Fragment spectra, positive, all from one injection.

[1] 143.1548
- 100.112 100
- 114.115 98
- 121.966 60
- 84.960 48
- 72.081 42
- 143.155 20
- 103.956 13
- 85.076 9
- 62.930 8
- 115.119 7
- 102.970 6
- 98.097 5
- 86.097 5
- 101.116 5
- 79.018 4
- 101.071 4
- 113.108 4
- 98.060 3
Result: C8H19N2+; most likely C8H18N2 as [M+H]+. No structure assigned. Confidence 0.74. RT 272 s.
Peak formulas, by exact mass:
m/z 72.081 C4H10N+ loss of C4H9N
m/z 85.076 C4H9N2+ loss of C4H10
m/z 86.097 C5H12N+ loss of C3H7N
m/z 98.097 C6H12N+ loss of C2H7N
m/z 100.112 C6H14N+ loss of C2H5N
m/z 143.155 C8H19N2+ precursor

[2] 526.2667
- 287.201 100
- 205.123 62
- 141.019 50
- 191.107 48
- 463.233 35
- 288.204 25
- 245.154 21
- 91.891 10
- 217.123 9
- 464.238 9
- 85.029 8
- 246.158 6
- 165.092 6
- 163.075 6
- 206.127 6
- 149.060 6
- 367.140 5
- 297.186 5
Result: C26H40NO10+; most likely C26H36O10 as [M+NH4]+. No structure assigned. Class: Prenol lipids. Confidence 0.87. RT 270 s.
Peak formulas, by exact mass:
m/z 85.029 C4H5O2+
m/z 141.019 C6H5O4+
m/z 149.060 C9H9O2+
m/z 163.075 C10H11O2+
m/z 165.092 C10H13O2+
m/z 191.107 C12H15O2+
m/z 205.123 C13H17O2+
m/z 217.123 C14H17O2+
m/z 245.154 C16H21O2+
m/z 287.201 C19H27O2+
m/z 297.186 C20H25O2+
m/z 367.140 C18H23O8+
m/z 463.233 C25H35O8+ loss of CH5NO2

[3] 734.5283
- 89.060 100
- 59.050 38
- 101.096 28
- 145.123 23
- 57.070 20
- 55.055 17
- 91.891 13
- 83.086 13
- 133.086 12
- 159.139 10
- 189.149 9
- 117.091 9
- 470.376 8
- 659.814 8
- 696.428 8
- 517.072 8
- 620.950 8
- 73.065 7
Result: Best ion formula, uncertain: C35H76NO14+. Class: Organooxygen compounds. Confidence 0.82. RT 270 s.
Peak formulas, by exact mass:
m/z 55.055 C4H7+
m/z 57.070 C4H9+
m/z 59.050 C3H7O+
m/z 73.065 C4H9O+
m/z 83.086 C6H11+
m/z 89.060 C4H9O2+
m/z 101.096 C6H13O+
m/z 117.091 C6H13O2+
m/z 133.086 C6H13O3+
m/z 145.123 C8H17O2+
m/z 159.139 C9H19O2+
m/z 189.149 C10H21O3+

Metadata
Source: Homo sapiens
Instrument: Q Exactive
Study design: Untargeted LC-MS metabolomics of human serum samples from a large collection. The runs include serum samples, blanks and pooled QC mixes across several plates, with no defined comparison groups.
Sample metadata: material: serum
Dataset: U19 T1000 Serum Untargeted Metabolomics
